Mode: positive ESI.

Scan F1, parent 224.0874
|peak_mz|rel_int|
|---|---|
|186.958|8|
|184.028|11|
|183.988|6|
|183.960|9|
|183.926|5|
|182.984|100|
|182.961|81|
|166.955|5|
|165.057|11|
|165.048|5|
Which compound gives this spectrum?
Reads as inorganic or metal-containing ion. Estimated probability 0.80. RT 304 s.

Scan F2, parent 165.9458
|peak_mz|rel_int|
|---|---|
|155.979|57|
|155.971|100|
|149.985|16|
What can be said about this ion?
Reads as inorganic or metal-containing ion. This scan alone may not settle the call. Estimated probability 0.64. RT 313 s.

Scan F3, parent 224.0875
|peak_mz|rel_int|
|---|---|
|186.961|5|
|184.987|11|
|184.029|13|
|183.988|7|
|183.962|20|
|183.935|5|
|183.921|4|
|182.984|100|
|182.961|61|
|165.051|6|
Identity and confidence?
Reads as inorganic or metal-containing ion. Estimated probability 0.80. RT 308 s.

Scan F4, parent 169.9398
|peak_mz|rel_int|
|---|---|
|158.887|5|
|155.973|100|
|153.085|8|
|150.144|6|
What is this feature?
Reads as inorganic or metal-containing ion. Estimated probability 0.65. RT 305 s.

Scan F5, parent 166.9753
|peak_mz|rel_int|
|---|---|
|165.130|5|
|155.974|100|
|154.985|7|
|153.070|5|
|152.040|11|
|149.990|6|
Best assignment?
Reads as inorganic or metal-containing ion. This scan alone may not settle the call. Estimated probability 0.59. RT 304 s.

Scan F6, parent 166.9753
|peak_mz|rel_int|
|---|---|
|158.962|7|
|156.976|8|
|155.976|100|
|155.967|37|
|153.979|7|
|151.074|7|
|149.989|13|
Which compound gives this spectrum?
Reads as inorganic or metal-containing ion. Estimated probability 0.80. RT 308 s.

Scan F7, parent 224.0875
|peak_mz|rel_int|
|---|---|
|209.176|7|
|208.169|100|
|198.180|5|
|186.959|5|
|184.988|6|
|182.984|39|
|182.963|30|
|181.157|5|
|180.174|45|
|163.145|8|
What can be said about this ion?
Reads as inorganic or metal-containing ion. This scan alone may not settle the call. Estimated probability 0.78. RT 311 s.

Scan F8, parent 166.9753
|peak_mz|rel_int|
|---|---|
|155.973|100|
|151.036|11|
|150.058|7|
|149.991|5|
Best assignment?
Reads as inorganic or metal-containing ion. This scan alone may not settle the call. Estimated probability 0.66. RT 306 s.

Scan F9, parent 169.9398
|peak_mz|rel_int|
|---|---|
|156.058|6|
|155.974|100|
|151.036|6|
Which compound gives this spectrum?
Reads as inorganic or metal-containing ion. This scan alone may not settle the call. Estimated probability 0.78. RT 309 s.

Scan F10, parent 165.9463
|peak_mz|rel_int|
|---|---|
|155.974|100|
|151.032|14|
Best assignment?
Reads as inorganic or metal-containing ion. This scan alone may not settle the call. Estimated probability 0.78. RT 308 s.

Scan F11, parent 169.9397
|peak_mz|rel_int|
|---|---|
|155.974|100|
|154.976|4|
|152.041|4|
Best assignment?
Reads as inorganic or metal-containing ion. This scan alone may not settle the call. Estimated probability 0.78. RT 303 s.

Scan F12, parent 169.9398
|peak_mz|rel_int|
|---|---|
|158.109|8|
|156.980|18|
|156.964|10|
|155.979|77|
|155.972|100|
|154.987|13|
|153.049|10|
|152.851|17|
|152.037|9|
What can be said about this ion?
Reads as inorganic or metal-containing ion. Estimated probability 0.80. RT 307 s.

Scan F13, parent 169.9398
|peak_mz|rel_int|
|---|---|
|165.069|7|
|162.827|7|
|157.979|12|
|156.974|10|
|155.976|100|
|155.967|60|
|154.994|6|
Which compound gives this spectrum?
Reads as inorganic or metal-containing ion. This scan alone may not settle the call. Estimated probability 0.78. RT 312 s.

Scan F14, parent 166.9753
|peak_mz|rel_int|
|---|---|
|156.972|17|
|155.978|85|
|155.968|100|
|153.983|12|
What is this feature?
Reads as inorganic or metal-containing ion. This scan alone may not settle the call. Estimated probability 0.63. RT 311 s.

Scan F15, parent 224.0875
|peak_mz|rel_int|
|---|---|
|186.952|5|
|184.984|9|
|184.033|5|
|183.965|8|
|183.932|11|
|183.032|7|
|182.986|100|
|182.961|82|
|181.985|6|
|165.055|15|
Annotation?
Reads as inorganic or metal-containing ion. Estimated probability 0.80. RT 306 s.

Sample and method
Sample origin: Zostera marina
Study design: Eelgrass (Zostera marina) leaf surface and whole tissue metabolites were compared across extraction methods by LC-MS/MS to understand chemical defence against epiphytic yeasts. Surface extracts were obtained by C18 adsorption or isopropanol dipping, and whole leaf extracts by methanol extraction before and after surface removal.
Material: leaf
Method: UPLC-QTOF DDA MS/MS, 1 uL injection
Extract: leaf surface, isopropanol dipping
Project: Zostera 171106 CDWpeak 150-1200mz
Repository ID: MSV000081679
